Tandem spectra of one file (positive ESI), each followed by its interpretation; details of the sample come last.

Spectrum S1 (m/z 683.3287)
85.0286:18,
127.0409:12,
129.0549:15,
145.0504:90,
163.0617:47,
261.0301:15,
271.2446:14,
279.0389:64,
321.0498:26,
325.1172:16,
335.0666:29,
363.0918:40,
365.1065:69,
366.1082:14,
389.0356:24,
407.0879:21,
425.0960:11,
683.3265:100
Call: Low-mass fragments fit 129.0549 C6H9O3+, 85.0286 C4H5O2+. Formula: undetermined. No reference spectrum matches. Retention 307 s.

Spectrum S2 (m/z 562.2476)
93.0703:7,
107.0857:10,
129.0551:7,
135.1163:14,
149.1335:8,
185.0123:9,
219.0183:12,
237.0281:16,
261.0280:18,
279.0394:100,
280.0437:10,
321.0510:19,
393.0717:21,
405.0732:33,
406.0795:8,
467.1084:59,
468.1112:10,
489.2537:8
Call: Low-mass fragments fit 129.0551 C6H9O3+, 107.0857 C8H11+, 93.0703 C7H9+. Formula: undetermined. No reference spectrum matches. Retention 307 s.

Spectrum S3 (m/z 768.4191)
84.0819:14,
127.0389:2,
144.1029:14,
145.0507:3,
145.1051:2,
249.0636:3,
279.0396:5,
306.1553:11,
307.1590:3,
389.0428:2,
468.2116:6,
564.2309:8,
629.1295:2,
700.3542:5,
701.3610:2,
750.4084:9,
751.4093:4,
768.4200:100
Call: Precursor loses H2O to 750.4084, C5H8 to 700.3542. Low-mass fragments fit 127.0389 C6H7O3+. Formula: undetermined. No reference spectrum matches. Retention 316 s.

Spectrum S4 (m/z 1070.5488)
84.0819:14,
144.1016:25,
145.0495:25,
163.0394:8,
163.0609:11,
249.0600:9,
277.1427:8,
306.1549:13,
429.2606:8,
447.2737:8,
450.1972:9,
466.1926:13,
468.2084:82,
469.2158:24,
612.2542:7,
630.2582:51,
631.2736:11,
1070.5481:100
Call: Formula: undetermined. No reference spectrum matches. Retention 316 s.

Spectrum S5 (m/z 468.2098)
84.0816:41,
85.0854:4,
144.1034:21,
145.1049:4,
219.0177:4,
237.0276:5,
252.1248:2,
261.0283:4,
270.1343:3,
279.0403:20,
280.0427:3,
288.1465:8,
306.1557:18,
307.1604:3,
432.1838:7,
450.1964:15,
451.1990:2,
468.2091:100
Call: Precursor loses C6H10O5 to 306.1557, C6H12O6 to 288.1465, C12H20O10 to 144.1034. Low-mass fragments fit 84.0816 C5H10N+. Commonly read as 84.0816 (lysine or pipecolate immonium), though other structures fit. Formula: undetermined. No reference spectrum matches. Retention 319 s.

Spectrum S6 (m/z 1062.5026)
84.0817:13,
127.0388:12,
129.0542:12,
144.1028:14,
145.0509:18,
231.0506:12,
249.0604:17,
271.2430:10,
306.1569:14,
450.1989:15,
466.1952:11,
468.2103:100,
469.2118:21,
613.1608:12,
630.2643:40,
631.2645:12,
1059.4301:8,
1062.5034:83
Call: Low-mass fragments fit 144.1028 C7H14NO2+. Formula: undetermined. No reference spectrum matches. Retention 319 s.

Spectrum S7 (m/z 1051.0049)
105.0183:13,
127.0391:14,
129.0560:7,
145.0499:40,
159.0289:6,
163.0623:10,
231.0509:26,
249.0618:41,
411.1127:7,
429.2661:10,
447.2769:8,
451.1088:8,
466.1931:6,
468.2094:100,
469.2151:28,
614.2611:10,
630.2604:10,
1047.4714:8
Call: Low-mass fragments fit 145.0499 C6H9O4+, 127.0391 C6H7O3+, 105.0183 C3H5O4+. Formula: undetermined. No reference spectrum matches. Retention 320 s.

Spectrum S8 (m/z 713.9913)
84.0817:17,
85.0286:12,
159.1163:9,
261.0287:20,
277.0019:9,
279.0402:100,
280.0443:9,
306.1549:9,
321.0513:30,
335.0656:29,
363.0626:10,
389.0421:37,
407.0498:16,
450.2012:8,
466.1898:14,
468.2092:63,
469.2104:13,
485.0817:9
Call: Low-mass fragments fit 85.0286 C4H5O2+. Formula: undetermined. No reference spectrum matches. Retention 324 s.

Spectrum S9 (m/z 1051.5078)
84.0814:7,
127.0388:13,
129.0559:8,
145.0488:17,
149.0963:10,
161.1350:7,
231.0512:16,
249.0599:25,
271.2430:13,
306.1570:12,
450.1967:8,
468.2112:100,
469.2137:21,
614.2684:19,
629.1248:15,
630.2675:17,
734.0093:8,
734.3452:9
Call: Low-mass fragments fit 149.0963 C10H13O+, 84.0814 C5H10N+. Formula: undetermined. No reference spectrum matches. Retention 325 s.

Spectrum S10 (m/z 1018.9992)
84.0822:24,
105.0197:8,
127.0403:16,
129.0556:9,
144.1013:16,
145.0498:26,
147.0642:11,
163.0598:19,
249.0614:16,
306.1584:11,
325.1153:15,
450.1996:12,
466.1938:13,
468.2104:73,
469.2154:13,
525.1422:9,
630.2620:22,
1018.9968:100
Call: Formula: undetermined. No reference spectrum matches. Retention 325 s.

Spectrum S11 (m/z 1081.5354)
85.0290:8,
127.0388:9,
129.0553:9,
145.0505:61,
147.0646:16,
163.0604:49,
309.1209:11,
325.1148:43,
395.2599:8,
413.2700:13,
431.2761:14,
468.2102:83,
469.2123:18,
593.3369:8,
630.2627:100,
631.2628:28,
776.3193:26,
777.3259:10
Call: Low-mass fragments fit 129.0553 C6H9O3+, 85.0290 C4H5O2+. Formula: undetermined. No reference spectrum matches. Retention 326 s.

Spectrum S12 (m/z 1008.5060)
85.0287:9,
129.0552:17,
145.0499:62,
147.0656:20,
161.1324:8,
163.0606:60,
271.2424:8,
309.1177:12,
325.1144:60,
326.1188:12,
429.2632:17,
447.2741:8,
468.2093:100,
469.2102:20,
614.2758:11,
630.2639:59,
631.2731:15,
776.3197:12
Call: Low-mass fragments fit 163.0606 C6H11O5+, 161.1324 C12H17+, 147.0656 C6H11O4+, 145.0499 C6H9O4+, 129.0552 C6H9O3+, 85.0287 C4H5O2+. Commonly read as 163.0606 (hexose oxonium), though other structures fit. Formula: undetermined. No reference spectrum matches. Retention 326 s.

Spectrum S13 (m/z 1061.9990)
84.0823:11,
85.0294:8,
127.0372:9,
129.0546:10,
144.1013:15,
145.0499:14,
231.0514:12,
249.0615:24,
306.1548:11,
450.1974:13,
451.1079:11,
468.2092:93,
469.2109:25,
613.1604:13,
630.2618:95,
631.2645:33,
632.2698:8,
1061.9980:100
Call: Low-mass fragments fit 145.0499 C6H9O4+. Formula: undetermined. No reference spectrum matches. Retention 326 s.

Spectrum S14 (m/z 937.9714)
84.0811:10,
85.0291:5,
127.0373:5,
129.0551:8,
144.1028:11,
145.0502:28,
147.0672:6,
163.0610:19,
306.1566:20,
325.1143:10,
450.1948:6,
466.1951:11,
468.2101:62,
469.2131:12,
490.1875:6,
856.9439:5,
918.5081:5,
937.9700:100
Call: Low-mass fragments fit 144.1028 C7H14NO2+, 129.0551 C6H9O3+, 85.0291 C4H5O2+, 84.0811 C5H10N+. Commonly read as 84.0811 (lysine or pipecolate immonium), though other structures fit. Formula: undetermined. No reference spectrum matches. Retention 328 s.

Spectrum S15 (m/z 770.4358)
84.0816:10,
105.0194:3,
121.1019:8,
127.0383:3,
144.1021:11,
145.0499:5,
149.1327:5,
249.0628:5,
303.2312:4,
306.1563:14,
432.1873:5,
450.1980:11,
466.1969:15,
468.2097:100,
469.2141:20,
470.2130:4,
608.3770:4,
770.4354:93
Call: Low-mass fragments fit 149.1327 C11H17+, 144.1021 C7H14NO2+, 121.1019 C9H13+, 84.0816 C5H10N+. Formula: undetermined. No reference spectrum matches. Retention 329 s.

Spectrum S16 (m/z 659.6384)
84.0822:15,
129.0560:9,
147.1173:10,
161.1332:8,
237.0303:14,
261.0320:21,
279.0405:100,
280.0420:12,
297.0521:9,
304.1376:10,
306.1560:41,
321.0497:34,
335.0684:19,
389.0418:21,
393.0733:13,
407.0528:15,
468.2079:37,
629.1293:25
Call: Low-mass fragments fit 161.1332 C12H17+, 147.1173 C11H15+. Formula: undetermined. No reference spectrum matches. Retention 330 s.

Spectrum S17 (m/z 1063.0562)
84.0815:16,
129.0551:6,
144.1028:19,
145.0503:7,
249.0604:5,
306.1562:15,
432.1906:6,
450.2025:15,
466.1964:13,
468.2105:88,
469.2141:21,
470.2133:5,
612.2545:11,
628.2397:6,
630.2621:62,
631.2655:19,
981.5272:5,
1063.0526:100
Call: Low-mass fragments fit 144.1028 C7H14NO2+, 129.0551 C6H9O3+, 84.0815 C5H10N+. Commonly read as 84.0815 (lysine or pipecolate immonium), though other structures fit. Formula: undetermined. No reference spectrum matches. Retention 331 s.

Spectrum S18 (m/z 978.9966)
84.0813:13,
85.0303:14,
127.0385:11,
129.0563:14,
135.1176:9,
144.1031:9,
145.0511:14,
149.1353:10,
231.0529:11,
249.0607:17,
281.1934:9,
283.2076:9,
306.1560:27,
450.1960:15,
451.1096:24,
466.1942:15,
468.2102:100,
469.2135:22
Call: Low-mass fragments fit 145.0511 C7H5N4+, 135.1176 C10H15+, 84.0813 C5H10N+. Formula: undetermined. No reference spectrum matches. Retention 331 s.

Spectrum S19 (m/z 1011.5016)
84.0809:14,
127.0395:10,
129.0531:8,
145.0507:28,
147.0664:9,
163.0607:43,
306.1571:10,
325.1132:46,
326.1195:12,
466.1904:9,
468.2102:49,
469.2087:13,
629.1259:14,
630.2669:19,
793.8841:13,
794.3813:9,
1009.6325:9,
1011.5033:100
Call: Low-mass fragments fit 127.0395 C6H7O3+, 84.0809 C5H10N+. Commonly read as 84.0809 (lysine or pipecolate immonium), though other structures fit. Formula: undetermined. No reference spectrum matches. Retention 332 s.

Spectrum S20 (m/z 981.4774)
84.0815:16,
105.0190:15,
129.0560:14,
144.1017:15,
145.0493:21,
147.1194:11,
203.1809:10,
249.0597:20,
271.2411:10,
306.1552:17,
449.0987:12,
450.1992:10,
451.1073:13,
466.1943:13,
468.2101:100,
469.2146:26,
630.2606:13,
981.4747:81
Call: Low-mass fragments fit 105.0190 C3H5O4+, 84.0815 C5H10N+. Commonly read as 84.0815 (lysine or pipecolate immonium), though other structures fit. Formula: undetermined. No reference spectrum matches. Retention 333 s.

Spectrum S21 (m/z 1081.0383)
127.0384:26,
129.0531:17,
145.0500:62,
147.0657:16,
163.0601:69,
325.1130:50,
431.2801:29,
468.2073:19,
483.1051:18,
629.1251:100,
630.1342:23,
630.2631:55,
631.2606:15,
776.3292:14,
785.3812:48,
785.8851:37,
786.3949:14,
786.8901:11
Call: Formula: undetermined. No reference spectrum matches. Retention 333 s.

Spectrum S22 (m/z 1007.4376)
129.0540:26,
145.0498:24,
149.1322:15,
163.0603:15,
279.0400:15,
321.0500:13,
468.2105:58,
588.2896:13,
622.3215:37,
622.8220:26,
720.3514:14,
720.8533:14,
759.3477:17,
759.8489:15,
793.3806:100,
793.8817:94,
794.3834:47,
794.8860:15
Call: Low-mass fragments fit 149.1322 C11H17+. Formula: undetermined. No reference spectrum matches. Retention 334 s.

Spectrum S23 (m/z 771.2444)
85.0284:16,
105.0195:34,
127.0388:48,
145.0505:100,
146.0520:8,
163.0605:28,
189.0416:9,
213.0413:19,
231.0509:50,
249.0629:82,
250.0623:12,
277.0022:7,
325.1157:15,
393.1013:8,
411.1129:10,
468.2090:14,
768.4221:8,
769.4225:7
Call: Low-mass fragments fit 163.0605 C6H11O5+, 85.0284 C4H5O2+. Commonly read as 163.0605 (hexose oxonium), though other structures fit. Formula: undetermined. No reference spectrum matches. Retention 335 s.

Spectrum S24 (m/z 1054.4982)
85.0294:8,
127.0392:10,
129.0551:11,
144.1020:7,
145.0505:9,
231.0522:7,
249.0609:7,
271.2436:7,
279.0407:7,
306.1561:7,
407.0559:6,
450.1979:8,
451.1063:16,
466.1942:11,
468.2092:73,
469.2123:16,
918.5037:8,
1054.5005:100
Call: Low-mass fragments fit 144.1020 C7H14NO2+, 129.0551 C6H9O3+, 127.0392 C6H7O3+. Formula: undetermined. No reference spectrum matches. Retention 335 s.

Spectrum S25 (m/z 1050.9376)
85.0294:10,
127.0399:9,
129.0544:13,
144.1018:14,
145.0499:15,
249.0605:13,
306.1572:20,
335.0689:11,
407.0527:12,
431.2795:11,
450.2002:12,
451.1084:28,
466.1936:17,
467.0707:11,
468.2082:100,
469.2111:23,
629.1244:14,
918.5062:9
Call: Low-mass fragments fit 145.0499 C6H9O4+, 127.0399 C6H7O3+. Formula: undetermined. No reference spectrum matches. Retention 336 s.

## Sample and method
Source given for the study: food metagenome
Acquired on: maXis
Study design: A diverse collection of food and beverage samples (fruit, vegetables, meat, fish, dairy, tea, coffee) was profiled by LC-MS for the Global FoodOmics project. The data support a Qemistree molecular-family analysis of food chemistry rather than a controlled comparison.
Material: Pepper_sweet_red_raw
Data set: Qemistree Food data set with inputs
Repository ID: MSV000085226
